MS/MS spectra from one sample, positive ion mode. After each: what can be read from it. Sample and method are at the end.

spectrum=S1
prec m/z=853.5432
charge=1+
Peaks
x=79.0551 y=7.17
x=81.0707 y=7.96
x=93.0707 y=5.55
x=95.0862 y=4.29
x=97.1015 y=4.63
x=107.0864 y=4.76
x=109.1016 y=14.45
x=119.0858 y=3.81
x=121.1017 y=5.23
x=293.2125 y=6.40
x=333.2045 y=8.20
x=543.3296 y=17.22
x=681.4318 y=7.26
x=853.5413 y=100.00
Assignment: Fragments with one fitting formula: 121.1017 C9H13+, 119.0858 C9H11+, 109.1016 C8H13+, 97.1015 C7H13+, 95.0862 C7H11+. It comes off at 14.4 min.

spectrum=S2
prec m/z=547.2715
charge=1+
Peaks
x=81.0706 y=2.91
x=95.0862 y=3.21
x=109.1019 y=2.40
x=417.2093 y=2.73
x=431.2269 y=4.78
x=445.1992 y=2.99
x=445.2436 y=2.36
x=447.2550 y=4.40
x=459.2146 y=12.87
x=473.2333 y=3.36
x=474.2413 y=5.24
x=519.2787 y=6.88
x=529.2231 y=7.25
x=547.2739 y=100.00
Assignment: Mass differences fit CO to 519.2787. Fragments with one fitting formula: 109.1019 C8H13+, 95.0862 C7H11+, 81.0706 C6H9+. It comes off at 14.3 min.

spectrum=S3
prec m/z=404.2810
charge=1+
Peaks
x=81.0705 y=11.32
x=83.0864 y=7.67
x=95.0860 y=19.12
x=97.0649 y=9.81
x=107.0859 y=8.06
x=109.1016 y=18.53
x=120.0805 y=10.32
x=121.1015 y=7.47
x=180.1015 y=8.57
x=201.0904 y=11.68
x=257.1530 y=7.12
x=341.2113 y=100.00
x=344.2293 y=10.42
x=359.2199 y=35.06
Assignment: Fragments with one fitting formula: 121.1015 C9H13+, 109.1016 C8H13+, 107.0859 C8H11+, 97.0649 C6H9O+, 95.0860 C7H11+, 81.0705 C6H9+. It comes off at 14.4 min.

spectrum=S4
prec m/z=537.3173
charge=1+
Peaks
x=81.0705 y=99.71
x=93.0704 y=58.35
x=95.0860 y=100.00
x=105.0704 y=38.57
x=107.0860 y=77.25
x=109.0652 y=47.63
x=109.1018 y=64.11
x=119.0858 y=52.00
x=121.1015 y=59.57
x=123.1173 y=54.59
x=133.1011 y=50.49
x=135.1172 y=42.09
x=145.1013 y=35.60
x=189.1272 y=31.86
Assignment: Formula candidates: C28H45N2O8+, score 0.63. Under C28H45N2O8+: fragments: 189.1272 C13H17O+, 145.1013 C11H13+, 135.1172 C10H15+, 133.1011 C10H13+, 123.1173 C9H15+, 121.1015 C9H13+, 119.0858 C9H11+, 109.1018 C8H13+, 109.0652 C7H9O+, 107.0860 C8H11+, 105.0704 C8H9+, 95.0860 C7H11+, 93.0704 C7H9+, 81.0705 C6H9+. It comes off at 14.3 min.

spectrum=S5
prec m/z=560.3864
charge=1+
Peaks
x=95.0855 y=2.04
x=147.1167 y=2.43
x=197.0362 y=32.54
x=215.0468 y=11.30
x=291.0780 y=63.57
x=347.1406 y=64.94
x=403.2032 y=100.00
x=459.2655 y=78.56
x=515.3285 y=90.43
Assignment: Formula candidates: C33H55NO4P+, score 0.38. Mass differences fit C2H7N to 515.3285. It comes off at 14.5 min.

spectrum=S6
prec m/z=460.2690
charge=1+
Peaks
x=71.0862 y=4.14 (C5H11+)
x=81.0706 y=9.30 (C6H9+)
x=83.0497 y=7.01 (C5H7O+)
x=95.0860 y=9.31 (C7H11+)
x=107.0858 y=14.14 (C8H11+)
x=109.1017 y=7.92 (C8H13+)
x=119.0858 y=100.00 (C9H11+)
x=121.1013 y=5.50 (C9H13+)
x=123.1172 y=4.06 (C9H15+)
x=133.1011 y=5.33 (C10H13+)
x=135.0805 y=20.52 (C9H11O+)
x=181.0258 y=4.23 (C10H6NaO2+)
x=315.2309 y=6.49
x=419.2551 y=5.91
Assignment: Ion C25H35N5NaO2+, likely [M+Na]+ of C25H35N5O2; structure open. A better scan would help confirm this. Estimated probability 0.74. It comes off at 14.3 min.
Ranked candidates for C25H35N5O2 [M+Na]+: N=C(N)c1ccc(OCCCC2CCN(CCCOc3ccc(C(=N)N)cc3)CC2)cc1, p=0.12; something else, p=0.88

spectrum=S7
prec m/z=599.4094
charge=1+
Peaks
x=95.0860 y=14.48 (C7H11+)
x=97.0652 y=30.30 (C6H9O+)
x=113.0964 y=63.53 (C7H13O+)
x=119.0857 y=2.24
x=137.0962 y=2.89
x=155.1066 y=100.00 (C9H15O2+)
Assignment: Ion formula probably C40H55O4+. Estimated probability 0.67. It comes off at 14.4 min.

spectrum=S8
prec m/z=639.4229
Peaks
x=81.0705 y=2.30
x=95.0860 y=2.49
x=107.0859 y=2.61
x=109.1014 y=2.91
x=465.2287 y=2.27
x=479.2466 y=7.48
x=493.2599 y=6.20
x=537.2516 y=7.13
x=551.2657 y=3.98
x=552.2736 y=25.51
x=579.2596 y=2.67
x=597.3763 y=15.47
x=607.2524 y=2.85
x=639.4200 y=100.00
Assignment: Mass differences fit C3H6 to 597.3763. Fragments with one fitting formula: 109.1014 C8H13+, 107.0859 C8H11+, 95.0860 C7H11+, 81.0705 C6H9+. It comes off at 14.5 min.

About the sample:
Source given for the study: Streptomyces
MS platform: Q Exactive
Extract: methanol
Data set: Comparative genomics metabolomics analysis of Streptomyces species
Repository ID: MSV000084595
